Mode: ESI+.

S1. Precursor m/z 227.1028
top, above 70% of base peak | 84.045 [C4H6NO+ loss of C6H9NO3], 181.097 [C9H13N2O2+ loss of CH2O2]
high, 30-70% | 70.067, 116.072, 125.071 [C6H9N2O+ loss of C4H6O3]
mid, 10-30% | 122.083, 124.076 [C7H10NO+ loss of C3H5NO3], 126.054 [C6H8NO2+ loss of C4H7NO2], 136.071, 137.060 [C8H9O2+ loss of C2H6N2O2], 137.080, 139.088, 144.066 [C6H10NO3+ loss of C4H5NO], 149.074, 151.088, 153.102 [C8H13N2O+ loss of C2H2O3], 166.089, 180.101
Ion formula probably C10H15N2O4+. The call may need more than this one scan. (p = 0.77). Observed at 0.5 min.

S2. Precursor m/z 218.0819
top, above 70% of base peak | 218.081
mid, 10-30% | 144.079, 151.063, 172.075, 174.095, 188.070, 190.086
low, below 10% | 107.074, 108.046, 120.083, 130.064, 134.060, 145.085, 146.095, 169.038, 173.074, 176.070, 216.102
Likely formula C12H11NO3 ([M+H]+, ion C12H12NO3+). Observed at 0.5 min.

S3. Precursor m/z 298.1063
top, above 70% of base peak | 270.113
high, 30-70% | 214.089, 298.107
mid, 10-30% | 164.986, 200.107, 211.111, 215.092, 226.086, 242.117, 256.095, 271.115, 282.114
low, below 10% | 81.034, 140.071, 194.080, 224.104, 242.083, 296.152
Likely metal adduct ion. (p = 0.55). Observed at 0.8 min.

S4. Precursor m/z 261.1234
top, above 70% of base peak | 107.049 [C7H7O+ loss of C7H10N2O2], 154.073 [C7H10N2O2+•]
high, 30-70% | 136.075 [C8H10NO+ loss of C6H7NO2]
mid, 10-30% | 70.067, 113.071 [C5H9N2O+ loss of C9H8O2], 119.049 [C8H7O+ loss of C6H10N2O2], 147.042, 155.082 [C7H11N2O2+ loss of C7H6O], 259.117, 261.123
low, below 10% | 91.054 [C7H7+ loss of C7H10N2O3], 108.046, 109.047, 137.078, 138.063, 153.064, 188.101, 233.127
[M+H]+ of C14H16N2O3; best candidate, uncertain: cyclo(Phe-4-Hyp), O=C1C(Cc2ccccc2)N=C(O)C2CC(O)CN12. The call may need more than this one scan. (p = 0.53). Observed at 1.3 min.
Ranked candidates for C14H16N2O3 [M+H]+: 53% cyclo(Phe-4-Hyp), O=C1C(Cc2ccccc2)N=C(O)C2CC(O)CN12 | 3% cyclo(-L-Phe-D-6-Hyp), O=C1C(Cc2ccccc2)N=C(O)C2(O)CCCN12 | 44% something else

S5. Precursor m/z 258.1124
top, above 70% of base peak | 137.060 [C8H9O2+ loss of C7H7NO], 258.112 [precursor]
high, 30-70% | 107.049 [C7H7O+ loss of C8H9NO2], 108.043, 136.075, 154.074
mid, 10-30% | 122.060 [C7H8NO+ loss of C8H8O2], 123.044 [C7H7O2+ loss of C8H9NO], 155.082, 243.088
low, below 10% | 98.062, 109.046, 113.071, 122.037, 138.058, 164.071 [C9H10NO2+ loss of C6H6O], 228.066 [C13H10NO3+ loss of C2H6], 242.087
Likely formula C15H15NO3 ([M+H]+, ion C15H16NO3+). (p = 0.83). Observed at 1.3 min.

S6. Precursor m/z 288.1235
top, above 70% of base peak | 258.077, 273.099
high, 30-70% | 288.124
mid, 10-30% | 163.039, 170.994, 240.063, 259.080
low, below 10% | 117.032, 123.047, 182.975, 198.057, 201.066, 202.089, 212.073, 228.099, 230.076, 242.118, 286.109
Formula candidates: C16H18NO4+ 0.93. If right, neutral C16H17NO4, [M+H]+. Assuming C16H18NO4+: main product ions: 258.077 C14H12NO4+, 242.118 C15H16NO2+. Observed at 1.5 min.

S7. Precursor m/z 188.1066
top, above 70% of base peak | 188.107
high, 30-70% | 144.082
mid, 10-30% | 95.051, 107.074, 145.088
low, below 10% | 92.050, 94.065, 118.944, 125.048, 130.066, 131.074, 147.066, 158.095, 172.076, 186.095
By mass alone: 130.066 C9H8N+, 94.065 C6H8N+, 92.050 C6H6N+. Observed at 1.6 min.

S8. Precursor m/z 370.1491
top, above 70% of base peak | 147.044 [C9H7O2+]
mid, 10-30% | 163.038, 208.098 [C11H14NO3+ loss of C6H10O5]
low, below 10% | 119.049 [C8H7O+], 148.046, 195.088
Likely formula C17H23NO8 ([M+H]+, ion C17H24NO8+). (p = 0.90). Observed at 2.0 min.
Ranked candidates for C17H23NO8 [M+H]+: 11% O=C(C=Cc1ccc(O)cc1)NCCOC1OC(CO)C(O)C(O)C1O (in silico) | 8% O=C(C=Cc1ccc(OC2OC(CO)C(O)C(O)C2O)cc1)NCCO (in silico) | 81% something else

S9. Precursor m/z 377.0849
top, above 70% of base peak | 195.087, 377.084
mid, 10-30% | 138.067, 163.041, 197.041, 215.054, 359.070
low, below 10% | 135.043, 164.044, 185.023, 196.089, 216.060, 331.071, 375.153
Composition C16H18NaO9+; not identified further. Observed at 2.0 min.

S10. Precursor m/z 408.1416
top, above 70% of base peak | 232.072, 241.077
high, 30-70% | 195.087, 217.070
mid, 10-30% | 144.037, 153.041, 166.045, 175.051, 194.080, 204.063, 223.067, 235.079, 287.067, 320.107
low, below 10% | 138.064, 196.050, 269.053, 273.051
Formula candidates: C19H26N3O3S2+ 0.12. Observed at 2.0 min.

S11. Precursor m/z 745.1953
top, above 70% of base peak | 391.100 [C17H20NaO9+]
high, 30-70% | 377.085 [C16H18NaO9+]
mid, 10-30% | 163.039, 177.055 [C10H9O3+], 199.037 [C10H8NaO3+], 215.053 [C7H12NaO6+], 392.104
low, below 10% | 145.029 [C9H5O2+], 164.040, 178.056, 197.043, 373.088, 378.086, 393.105, 411.058, 429.070
Likely formula C33H38O18 ([M+Na]+, ion C33H38NaO18+). (p = 0.89). Observed at 2.2 min.

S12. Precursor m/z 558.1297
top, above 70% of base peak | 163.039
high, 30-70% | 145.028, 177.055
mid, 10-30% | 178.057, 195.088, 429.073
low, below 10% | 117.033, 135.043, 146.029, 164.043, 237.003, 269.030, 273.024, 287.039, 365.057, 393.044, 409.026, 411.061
Formula candidates: C27H23F3N3O5S+ 0.39. Observed at 2.2 min.

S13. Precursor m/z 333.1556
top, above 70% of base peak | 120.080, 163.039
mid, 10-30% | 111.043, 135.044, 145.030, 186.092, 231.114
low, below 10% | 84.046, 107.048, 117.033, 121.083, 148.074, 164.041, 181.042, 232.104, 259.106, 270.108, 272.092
Formula candidates: C16H21N4O4+ 0.49. By mass alone: 120.080 C8H10N+. Often a marker: 120.080 (phenylalanine immonium); isomers are possible. Observed at 2.7 min.

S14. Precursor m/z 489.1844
top, above 70% of base peak | 163.039, 489.184 [precursor]
high, 30-70% | 327.131 [C16H20N2NaO4+ loss of C6H10O5]
mid, 10-30% | 257.083 [C18H11NO+•]
low, below 10% | 110.075, 135.047, 145.027, 164.044, 243.132 [C9H20N2NaO4+], 297.078, 313.123 [C10H21N2O9+ loss of C12H9Na], 316.124, 326.126, 328.134, 361.143, 486.170, 487.204
Likely formula C22H30N2O9 ([M+Na]+, ion C22H30N2NaO9+). This ion alone may not settle the call. (p = 0.75). Observed at 2.9 min.

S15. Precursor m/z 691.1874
top, above 70% of base peak | 283.060 [C16H11O5+]
high, 30-70% | 255.065 [C15H11O4+], 325.071 [C18H13O6+]
mid, 10-30% | 137.022, 163.038, 284.064, 295.064, 301.070 [C16H13O6+], 457.112 [C23H21O10+]
low, below 10% | 147.042, 217.070 [C9H13O6+], 233.043, 256.067, 265.053, 297.074, 326.073, 337.090, 499.124 [C25H23O11+ loss of C7H12O6]
Ion formula probably C32H35O17+. (p = 0.80). Observed at 3.1 min.

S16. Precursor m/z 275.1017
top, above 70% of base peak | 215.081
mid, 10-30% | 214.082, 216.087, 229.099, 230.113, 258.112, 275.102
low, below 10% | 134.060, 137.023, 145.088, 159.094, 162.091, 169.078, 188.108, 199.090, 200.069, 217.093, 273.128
Neutral losses: C2H4O2 to 215.081. Observed at 3.2 min.

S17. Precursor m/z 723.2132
top, above 70% of base peak | 297.076 [C17H13O5+]
high, 30-70% | 339.085, 357.099
mid, 10-30% | 163.039, 177.055 [C10H9O3+], 233.044 [C12H9O5+], 269.081 [C16H13O4+], 283.060 [C16H11O5+], 298.078, 309.076 [C18H13O5+], 315.088 [C17H15O6+], 340.090, 531.152 [C26H27O12+ loss of C7H12O6]
low, below 10% | 151.037, 301.069, 489.131, 532.156, 720.259
Ion formula probably C33H39O18+. (p = 0.69). Observed at 3.2 min.

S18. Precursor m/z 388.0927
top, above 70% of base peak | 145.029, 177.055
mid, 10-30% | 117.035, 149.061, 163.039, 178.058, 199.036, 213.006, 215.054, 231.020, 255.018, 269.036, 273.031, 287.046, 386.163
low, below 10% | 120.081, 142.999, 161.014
Formula candidates: C16H17F3N3O3S+ 0.75. If right, neutral C16H16F3N3O3S, [M+H]+. Assuming C16H17F3N3O3S+: fragments: 273.031 C11H8F3N2OS+, 269.036 C12H8F3N2S+, 149.061 C6H10FO3+, 117.035 C5H6FO2+. Observed at 3.4 min.

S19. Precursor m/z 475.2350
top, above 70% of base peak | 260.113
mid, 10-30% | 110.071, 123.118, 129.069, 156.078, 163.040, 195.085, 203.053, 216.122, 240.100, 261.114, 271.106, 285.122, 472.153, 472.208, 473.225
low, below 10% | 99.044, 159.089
By mass alone: 110.071 C5H8N3+, 99.044 C5H7O2+. Often a marker: 110.071 (histidine immonium); isomers are possible. Observed at 3.6 min.

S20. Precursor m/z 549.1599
top, above 70% of base peak | 297.076 [C17H13O5+]
high, 30-70% | 184.108, 265.050 [C16H9O4+], 269.080 [C16H13O4+], 283.059
mid, 10-30% | 137.024, 153.056, 163.039, 229.125, 241.049 [C14H9O4+], 255.064 [C15H11O4+], 284.062, 298.078, 315.087 [C17H15O6+], 325.073, 339.086 [C19H15O6+], 546.193, 547.228
Ion formula probably C26H29O13+. (p = 0.65). Observed at 3.6 min.

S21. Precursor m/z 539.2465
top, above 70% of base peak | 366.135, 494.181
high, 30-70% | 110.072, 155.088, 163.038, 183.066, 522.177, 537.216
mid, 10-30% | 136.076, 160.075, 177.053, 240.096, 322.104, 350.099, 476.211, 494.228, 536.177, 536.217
By mass alone: 136.076 C8H10NO+. Often a marker: 136.076 (tyrosine immonium); isomers are possible. Observed at 3.6 min.

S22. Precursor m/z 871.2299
top, above 70% of base peak | 163.039
mid, 10-30% | 283.060 [C16H11O5+], 325.069, 337.092 [C16H17O8+], 517.136 [C25H25O12+]
low, below 10% | 135.042, 137.024, 145.029 [C9H5O2+], 164.043, 217.070, 255.073, 297.080, 301.070 [C16H13O6+], 319.079, 326.071, 343.082 [C18H15O7+], 679.177, 869.319
Ion formula probably C41H43O21+. (p = 0.62). Observed at 3.6 min.

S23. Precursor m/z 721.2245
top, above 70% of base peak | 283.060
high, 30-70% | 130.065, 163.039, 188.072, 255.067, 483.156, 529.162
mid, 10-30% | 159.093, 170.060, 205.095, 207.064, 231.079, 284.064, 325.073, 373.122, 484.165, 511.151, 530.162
By mass alone: 130.065 C9H8N+. Often a marker: 130.065 (indole methylene); isomers are possible. Observed at 4.0 min.

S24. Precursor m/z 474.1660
top, above 70% of base peak | 163.039
high, 30-70% | 295.108 [C17H15N2O3+ loss of C9H9NO3], 312.133
mid, 10-30% | 121.067, 135.045 [C8H7O2+], 137.063, 164.042, 223.085 [C11H13NO4+•], 237.102 [C15H13N2O+], 249.105, 251.116 [C13H17NO4+•], 266.130 [C16H16N3O+], 267.112 [C16H15N2O2+], 277.092, 286.109, 472.196, 474.168 [precursor]
low, below 10% | 296.111
Likely formula C26H23N3O6 ([M+H]+, ion C26H24N3O6+). (p = 0.72). Observed at 4.0 min.

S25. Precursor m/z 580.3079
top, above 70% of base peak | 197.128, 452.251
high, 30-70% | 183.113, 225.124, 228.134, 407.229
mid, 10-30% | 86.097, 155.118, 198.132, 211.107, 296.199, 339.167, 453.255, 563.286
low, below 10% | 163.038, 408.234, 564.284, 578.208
By mass alone: 155.118 C8H15N2O+. Observed at 4.0 min.

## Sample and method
Source given for the study: food metagenome
Mass spectrometer: maXis
Study design: Food and beverage samples (tea, coffee, tomato, meat, milk and yogurt) were profiled by untargeted LC-MS/MS as part of a FoodOmics class project. The design is mainly a survey of food types, with some time-course tomato samples.
Run details: method: C18 reversed-phase UHPLC, maXis Impact, positive mode; extract: ethanol; material: coffee
Title: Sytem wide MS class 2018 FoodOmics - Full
